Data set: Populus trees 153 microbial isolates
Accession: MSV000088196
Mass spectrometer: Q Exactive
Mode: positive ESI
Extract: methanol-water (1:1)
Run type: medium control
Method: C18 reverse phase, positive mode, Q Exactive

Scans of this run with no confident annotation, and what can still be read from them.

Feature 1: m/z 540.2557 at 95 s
116.071 [26] (C5H10NO2+) / 216.123 [17] (C10H18NO4+) / 280.118 [19] (C14H18NO5+) / 313.155 [86] (C18H21N2O3+) / 315.171 [14] (C18H23N2O3+) / 341.150 [100] / 343.166 [29] (C19H23N2O4+) / 361.176 [73] (C19H25N2O5+) / 371.161 [30] / 379.187 [29] (C19H27N2O6+) / 389.171 [29] (C20H25N2O6+) / 456.213 [66] (C24H30N3O6+) / 486.224 [21] (C25H32N3O7+) / 504.235 [21] (C25H34N3O8+)
Annotation?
C25H38N3O10+; most likely C25H37N3O10 as [M+H]+. No structure assigned. Class: Carboxylic acids and derivatives. Estimated probability 0.89.

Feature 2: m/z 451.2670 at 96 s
110.071 [7] (C5H8N3+) / 112.087 [4] (C5H10N3+) / 129.102 [11] / 136.076 [8] (C8H10NO+) / 140.082 [10] (C6H10N3O+) / 157.109 [9] (C6H13N4O+) / 175.119 [15] (C6H15N4O2+) / 183.149 [4] (C10H19N2O+) / 275.150 [8] (C14H19N4O2+) / 321.157 [9] (C15H21N4O4+) / 338.183 [100] (C15H24N5O4+) / 421.747 [4] / 434.241 [14] (C21H32N5O5+) / 451.267 [90] (C21H35N6O5+ precursor)
Identity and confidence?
Tentatively Arg-Tyr-Ile, CCC(C)C(NC(=O)C(Cc1ccc(O)cc1)NC(=O)C(N)CCCN=C(N)N)C(=O)O or a related isomer (C21H34N6O5, [M+H]+). Class: Polypeptides. Estimated probability 0.52.
Possible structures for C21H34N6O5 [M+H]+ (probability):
  Arg-Tyr-Ile, CCC(C)C(NC(=O)C(Cc1ccc(O)cc1)NC(=O)C(N)CCCN=C(N)N)C(=O)O, p=0.05
  Arg-Tyr-Leu, CC(C)CC(NC(=O)C(Cc1ccc(O)cc1)NC(=O)C(N)CCCN=C(N)N)C(=O)O, p=0.05
  other, p=0.90

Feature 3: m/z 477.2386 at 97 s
110.071 [5] (C5H8N3+) / 116.071 [6] (C5H10NO2+) / 129.102 [6] / 150.055 [15] (C8H8NO2+) / 151.063 [10] / 157.097 [9] (C7H13N2O2+) / 168.066 [6] (C8H10NO3+) / 214.053 [37] (C9H12NO3S+) / 229.155 [100] (C11H21N2O3+) / 230.159 [8] / 249.091 [31] / 251.139 [5] (C13H19N2O3+) / 279.134 [10] (C14H19N2O4+) / 394.198 [7] (C19H28N3O6+)
What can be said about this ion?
C20H37N4O7S+; most likely C20H36N4O7S as [M+H]+. No structure assigned. Class: Polypeptides. Estimated probability 0.90.
Possible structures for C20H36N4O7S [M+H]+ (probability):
  CCC(C)C(NC(=O)C1CCCN1C(=O)C(CCS(C)=O)NC(=O)C(N)C(C)O)C(=O)O (in silico), p=0.08
  CC(C)CC(NC(=O)C1CCCN1C(=O)C(CCS(C)=O)NC(=O)C(N)C(C)O)C(=O)O (in silico), p=0.03
  other, p=0.89

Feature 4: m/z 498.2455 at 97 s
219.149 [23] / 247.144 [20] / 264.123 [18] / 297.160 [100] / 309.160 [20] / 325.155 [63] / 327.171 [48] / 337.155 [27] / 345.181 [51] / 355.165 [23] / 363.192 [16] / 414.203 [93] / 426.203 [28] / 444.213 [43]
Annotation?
Losses from the precursor: 3 H2O to 444.213.

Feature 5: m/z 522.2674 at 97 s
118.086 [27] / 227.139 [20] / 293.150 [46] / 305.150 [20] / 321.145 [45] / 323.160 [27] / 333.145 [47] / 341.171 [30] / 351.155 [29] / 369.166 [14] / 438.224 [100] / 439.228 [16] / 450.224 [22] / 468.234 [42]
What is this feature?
Losses from the precursor: 3 H2O to 468.234. By mass alone: 118.086 C5H12NO2+.

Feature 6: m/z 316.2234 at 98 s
116.071 [6] (C5H10NO2+) / 118.086 [2] / 171.149 [100] (C9H19N2O+) / 172.153 [5] / 173.128 [4] (C8H17N2O2+) / 199.144 [38] (C10H19N2O2+) / 200.148 [2] / 217.155 [13] (C10H21N2O3+)
Best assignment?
Likely CC(C)C(N)C(=O)NC(C(=O)NC(C(=O)O)C(C)C)C(C)C or a close isomer (C15H29N3O4, [M+H]+). Estimated probability 0.71.
Possible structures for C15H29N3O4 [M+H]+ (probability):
  CC(C)C(N)C(=O)NC(C(=O)NC(C(=O)O)C(C)C)C(C)C, p=0.71
  other, p=0.29

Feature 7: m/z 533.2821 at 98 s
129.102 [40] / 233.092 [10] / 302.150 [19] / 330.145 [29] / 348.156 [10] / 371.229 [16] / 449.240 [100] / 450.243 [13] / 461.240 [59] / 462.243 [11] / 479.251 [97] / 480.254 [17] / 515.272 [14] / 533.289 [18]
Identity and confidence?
Losses from the precursor: H2O to 515.272, 3 H2O to 479.251, C6H10O5 to 371.229.

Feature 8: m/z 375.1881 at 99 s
128.082 [3] (C5H10N3O+) / 129.102 [3] / 138.066 [3] (C6H8N3O+) / 156.113 [4] (C7H14N3O+) / 174.087 [5] (C6H12N3O3+) / 227.139 [3] (C11H19N2O3+) / 244.093 [3] (C9H14N3O5+) / 245.096 [3] / 262.104 [18] (C9H16N3O6+) / 287.172 [22] (C12H23N4O4+) / 295.177 [9] (C14H23N4O3+) / 313.187 [10] (C14H25N4O4+) / 357.177 [9] (C15H25N4O6+) / 375.188 [100] (C15H27N4O7+ precursor)
Which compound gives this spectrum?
Tentative composition C15H27N4O7+. Estimated probability 0.64.

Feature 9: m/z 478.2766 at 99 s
199.144 [20] (C10H19N2O2+) / 216.123 [28] (C10H18NO4+) / 249.160 [56] (C14H21N2O2+) / 261.160 [16] (C15H21N2O2+) / 277.155 [72] / 279.171 [30] / 289.155 [29] / 297.181 [46] (C15H25N2O4+) / 307.165 [29] / 315.192 [22] (C15H27N2O5+) / 325.176 [23] / 394.234 [100] (C20H32N3O5+) / 406.234 [34] (C21H32N3O5+) / 424.245 [64] (C21H34N3O6+)
Best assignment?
C21H40N3O9+; most likely C21H39N3O9 as [M+H]+. No structure assigned. Estimated probability 0.72.
Possible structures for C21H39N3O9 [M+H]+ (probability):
  CC(C)C(NC(=O)C(NC(=O)C(NCC(=O)C(O)C(O)C(O)CO)C(C)C)C(C)C)C(=O)O (in silico), p=0.12
  other, p=0.88

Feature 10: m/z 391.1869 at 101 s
120.081 [28] / 129.102 [14] / 150.092 [26] (C9H12NO+) / 165.102 [14] (C9H13N2O+) / 182.118 [14] (C10H16NO2+) / 198.113 [10] (C10H16NO3+) / 243.134 [9] (C11H19N2O4+) / 244.097 [11] (C14H14NO3+) / 276.134 [12] / 307.165 [18] (C16H23N2O4+) / 343.166 [50] (C19H23N2O4+) / 355.187 [100] / 356.190 [9] / 373.176 [13] (C20H25N2O5+)
Best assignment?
Tentative composition C20H27N2O6+. Estimated probability 0.67.

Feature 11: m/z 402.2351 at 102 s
116.071 [2] / 129.102 [5] / 155.118 [2] / 158.093 [5] (C6H12N3O2+) / 175.119 [23] (C6H15N4O2+) / 200.128 [4] (C10H18NO3+) / 228.123 [4] / 229.118 [2] / 271.177 [5] (C12H23N4O3+) / 288.203 [100] (C12H26N5O3+) / 289.207 [7] / 402.235 [43] (C17H32N5O6+ precursor)
What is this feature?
C17H32N5O6+; most likely C17H31N5O6 as [M+H]+. No structure assigned. This scan alone may not settle the call. Estimated probability 0.78.

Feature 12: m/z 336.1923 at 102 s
120.081 [67] / 121.084 [3] / 189.123 [9] (C8H17N2O3+) / 219.149 [100] (C13H19N2O+) / 220.153 [7] / 247.144 [16] (C14H19N2O2+)
Identity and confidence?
Tentatively Phe-Val-Ala, CC(NC(=O)C(NC(=O)C(N)Cc1ccccc1)C(C)C)C(=O)O or a related isomer (C17H25N3O4, [M+H]+). Estimated probability 0.51.
Possible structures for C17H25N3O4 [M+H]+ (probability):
  Phe-Val-Ala, CC(NC(=O)C(NC(=O)C(N)Cc1ccccc1)C(C)C)C(=O)O, p=0.35
  other, p=0.65

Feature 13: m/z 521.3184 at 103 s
129.102 [35] / 181.134 [70] (C10H17N2O+) / 209.129 [100] (C11H17N2O2+) / 293.150 [30] / 321.145 [23] / 323.160 [14] / 333.145 [14] / 340.224 [53] (C17H30N3O4+) / 359.266 [35] (C17H35N4O4+) / 401.276 [18] (C19H37N4O5+) / 437.276 [34] / 438.224 [29] / 467.286 [18] (C23H39N4O6+) / 485.297 [21] (C23H41N4O7+)
Identity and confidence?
Tentative composition C23H45N4O9+. This scan alone may not settle the call. Estimated probability 0.76.

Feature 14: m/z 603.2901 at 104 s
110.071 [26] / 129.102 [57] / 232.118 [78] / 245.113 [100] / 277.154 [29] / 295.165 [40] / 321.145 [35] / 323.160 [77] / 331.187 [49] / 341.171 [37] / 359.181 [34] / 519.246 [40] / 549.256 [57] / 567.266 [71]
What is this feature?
By mass alone: 110.071 C5H8N3+.

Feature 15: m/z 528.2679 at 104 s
110.071 [13] (C5H8N3+) / 156.077 [100] (C6H10N3O2+) / 214.108 [13] (C10H16NO4+) / 235.144 [15] (C13H19N2O2+) / 269.161 [7] (C12H21N4O3+) / 309.181 [9] (C16H25N2O4+) / 327.192 [8] (C16H27N2O5+) / 337.176 [7] (C17H25N2O5+) / 364.198 [7] / 366.214 [54] (C17H28N5O4+) / 408.224 [12] / 415.194 [8] / 474.235 [25] (C23H32N5O6+) / 492.246 [18] (C23H34N5O7+)
Identity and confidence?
C23H38N5O9+; most likely C23H37N5O9 as [M+H]+. No structure assigned. Estimated probability 0.80.

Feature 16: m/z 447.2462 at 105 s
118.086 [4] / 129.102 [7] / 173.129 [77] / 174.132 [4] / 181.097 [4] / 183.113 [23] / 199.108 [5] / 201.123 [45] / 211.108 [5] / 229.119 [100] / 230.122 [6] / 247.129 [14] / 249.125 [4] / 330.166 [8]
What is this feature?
By mass alone: 173.129 C8H17N2O2+.

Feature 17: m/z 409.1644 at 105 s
112.076 [66] (C6H10NO+) / 129.102 [5] / 166.086 [5] (C9H12NO2+) / 217.082 [10] (C8H13N2O5+) / 232.118 [6] (C10H18NO5+) / 245.077 [6] (C9H13N2O6+) / 247.111 [38] (C10H19N2O3S+) / 289.122 [100] (C12H21N2O4S+) / 290.125 [8] / 324.200 [13] / 343.166 [14] / 373.143 [65] (C16H25N2O6S+) / 374.146 [8] / 409.165 [5] (C16H29N2O8S+ precursor)
Identity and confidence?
Tentative composition C16H29N2O8S+. Estimated probability 0.64.

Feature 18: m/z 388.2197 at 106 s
112.087 [5] (C5H10N3+) / 129.102 [8] / 140.082 [5] (C6H10N3O+) / 175.119 [16] (C6H15N4O2+) / 211.108 [5] (C10H15N2O3+) / 236.103 [5] / 254.114 [6] (C11H16N3O4+) / 257.161 [6] (C11H21N4O3+) / 271.140 [10] (C11H19N4O4+) / 274.188 [43] (C11H24N5O3+) / 289.151 [87] (C11H21N4O5+) / 290.154 [6] / 323.980 [17] / 388.219 [100] (C16H30N5O6+ precursor)
What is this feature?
C16H30N5O6+; most likely C16H29N5O6 as [M+H]+. No structure assigned. Estimated probability 0.80.

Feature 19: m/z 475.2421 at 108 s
129.102 [14] / 132.102 [14] (C6H14NO2+) / 199.108 [22] (C9H15N2O3+) / 201.124 [85] (C9H17N2O3+) / 215.103 [16] (C9H15N2O4+) / 227.103 [61] (C10H15N2O4+) / 229.119 [46] (C10H17N2O4+) / 245.077 [31] (C9H13N2O6+) / 247.129 [100] (C10H19N2O5+) / 316.151 [13] (C13H22N3O6+) / 326.171 [16] (C15H24N3O5+) / 344.146 [18] (C14H22N3O7+) / 358.161 [18] (C15H24N3O7+) / 376.172 [15] (C15H26N3O8+)
Annotation?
Tentative composition C20H35N4O9+. This scan alone may not settle the call. Estimated probability 0.50.

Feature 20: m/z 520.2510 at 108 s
129.102 [12] / 225.124 [8] (C11H17N2O3+) / 227.103 [11] (C10H15N2O4+) / 317.113 [12] / 357.250 [12] / 358.197 [14] (C16H28N3O6+) / 436.208 [62] (C21H30N3O7+) / 437.212 [10] / 448.208 [18] (C22H30N3O7+) / 465.271 [11] / 466.219 [21] (C22H32N3O8+) / 466.272 [7] / 484.229 [100] (C22H34N3O9+) / 485.233 [17]
Annotation?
Tentative composition C22H38N3O11+. Estimated probability 0.64.

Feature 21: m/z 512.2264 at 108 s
110.071 [7] (C5H8N3+) / 116.071 [13] (C5H10NO2+) / 129.102 [8] / 150.059 [21] (C5H12NO2S+) / 173.129 [57] (C8H17N2O2+) / 197.129 [18] (C10H17N2O2+) / 201.123 [51] (C9H17N2O3+) / 215.139 [100] (C10H19N2O3+) / 225.124 [23] (C11H17N2O3+) / 243.134 [48] (C11H19N2O4+) / 249.127 [23] / 255.134 [9] (C12H19N2O4+) / 281.150 [7] (C14H21N2O4+) / 299.160 [20] (C14H23N2O5+)
Which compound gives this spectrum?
C20H38N3O10S+; most likely C20H37N3O10S as [M+H]+. No structure assigned. Estimated probability 0.87.

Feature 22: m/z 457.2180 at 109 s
120.081 [17] / 129.102 [8] / 136.076 [15] (C8H10NO+) / 162.092 [33] (C10H12NO+) / 210.113 [13] (C11H16NO3+) / 229.155 [7] (C11H21N2O3+) / 295.129 [14] (C14H19N2O5+) / 295.165 [12] (C15H23N2O4+) / 337.140 [24] (C16H21N2O6+) / 373.142 [11] / 373.176 [100] (C20H25N2O5+) / 374.180 [12] / 403.187 [21] (C21H27N2O6+) / 421.197 [24] (C21H29N2O7+)
What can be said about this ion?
Tentative composition C21H33N2O9+. This scan alone may not settle the call. Estimated probability 0.55.

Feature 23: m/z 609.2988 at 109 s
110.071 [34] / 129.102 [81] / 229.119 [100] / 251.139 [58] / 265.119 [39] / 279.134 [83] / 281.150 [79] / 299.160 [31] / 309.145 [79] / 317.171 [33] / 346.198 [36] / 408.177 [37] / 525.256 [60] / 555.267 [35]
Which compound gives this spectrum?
Losses from the precursor: 3 H2O to 555.267. By mass alone: 110.071 C5H8N3+.

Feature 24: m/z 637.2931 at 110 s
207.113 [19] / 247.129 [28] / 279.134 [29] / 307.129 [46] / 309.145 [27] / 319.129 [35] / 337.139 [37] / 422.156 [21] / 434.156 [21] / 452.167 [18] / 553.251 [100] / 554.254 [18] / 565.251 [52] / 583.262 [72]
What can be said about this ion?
Losses from the precursor: 3 H2O to 583.262.

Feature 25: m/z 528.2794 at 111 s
110.071 [3] (C5H8N3+) / 115.087 [2] (C5H11N2O+) / 129.102 [3] / 156.077 [5] (C6H10N3O2+) / 229.155 [2] (C11H21N2O3+) / 241.082 [4] (C10H13N2O5+) / 271.177 [5] (C12H23N4O3+) / 288.203 [3] (C12H26N5O3+) / 380.157 [5] (C16H22N5O6+) / 397.184 [3] (C19H26N4NaO4+) / 415.194 [37] (C19H28N4NaO5+) / 416.197 [3] / 485.273 [2] (C24H38N4NaO5+) / 528.278 [100] (C25H39N5NaO6+ precursor)
What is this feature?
Tentative composition C25H39N5NaO6+. Estimated probability 0.53.

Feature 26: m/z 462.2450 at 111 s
110.071 [44] (C5H8N3+) / 116.071 [21] (C5H10NO2+) / 129.102 [100] / 215.139 [21] (C10H19N2O3+) / 227.139 [32] (C11H19N2O3+) / 237.124 [53] (C12H17N2O3+) / 263.139 [22] / 265.119 [37] / 267.134 [38] (C13H19N2O4+) / 275.139 [20] / 285.145 [33] (C13H21N2O5+) / 303.155 [27] (C13H23N2O6+) / 348.159 [38] / 396.214 [40] (C19H30N3O6+)
Identity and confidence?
Tentative composition C20H36N3O9+. Another ion of the same compound would help confirm this. Estimated probability 0.56.

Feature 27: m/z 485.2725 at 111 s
110.071 [4] (C5H8N3+) / 116.071 [7] (C5H10NO2+) / 129.102 [6] / 156.077 [4] / 175.119 [23] (C6H15N4O2+) / 197.129 [8] (C10H17N2O2+) / 212.092 [9] (C10H14NO4+) / 225.124 [14] (C11H17N2O3+) / 229.155 [7] (C11H21N2O3+) / 243.134 [7] (C11H19N2O4+) / 311.160 [19] (C15H23N2O5+) / 371.240 [100] (C16H31N6O4+) / 372.244 [11] / 485.272 [92] (C21H37N6O7+ precursor)
Annotation?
Tentative composition C21H37N6O7+. Estimated probability 0.59.

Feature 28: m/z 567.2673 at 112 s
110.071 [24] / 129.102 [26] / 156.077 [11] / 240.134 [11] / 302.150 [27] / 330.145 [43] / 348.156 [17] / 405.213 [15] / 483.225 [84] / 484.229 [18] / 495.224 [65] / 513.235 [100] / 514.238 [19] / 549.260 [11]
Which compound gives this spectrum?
Losses from the precursor: 3 H2O to 513.235, C6H10O5 to 405.213. By mass alone: 156.077 C6H10N3O2+, 110.071 C5H8N3+.

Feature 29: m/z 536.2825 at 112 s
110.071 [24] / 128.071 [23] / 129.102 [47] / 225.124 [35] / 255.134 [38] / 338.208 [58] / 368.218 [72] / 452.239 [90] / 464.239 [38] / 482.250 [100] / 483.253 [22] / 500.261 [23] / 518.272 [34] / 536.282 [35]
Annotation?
Losses from the precursor: H2O to 518.272, 2 H2O to 500.261, 3 H2O to 482.250. By mass alone: 128.071 C6H10NO2+, 110.071 C5H8N3+. Candidate ion formulas, none certain: C23H42N3O11+ (score 0.29, explains 93%).
